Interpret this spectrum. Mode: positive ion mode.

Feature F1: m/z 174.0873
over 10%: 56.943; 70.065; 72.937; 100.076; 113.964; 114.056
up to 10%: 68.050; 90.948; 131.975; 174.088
Ion formula probably C6H12N3O3+. The call may need more than this one scan. Eluted at 1.1 min. CE 35.
Peak formulas, by exact mass: 68.050 C4H6N+; 70.065 C4H8N+; 100.076 C5H10NO+ (loss of CH2N2O2); 114.056 C5H8NO2+ (loss of CH4N2O); 174.088 precursor
Possible structures for C6H11N3O3 [M+H]+ (probability): 2-oxoarginine, N=C(N)NCCCC(=O)C(=O)O, p=0.16; 5-(hydrazinylmethylideneamino)-2-oxopentanoic acid, NN=CNCCCC(=O)C(=O)O, p=0.04; other, p=0.80

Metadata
Organism or sample type: Vibrio cholerae
Mass spectrometer: Thermo Fusion Orbitrap
Sample metadata: genotype: wild type; material: bacterial cells; strain: N16961 background; method: rp pos; sample source: Bacterial origin
Project: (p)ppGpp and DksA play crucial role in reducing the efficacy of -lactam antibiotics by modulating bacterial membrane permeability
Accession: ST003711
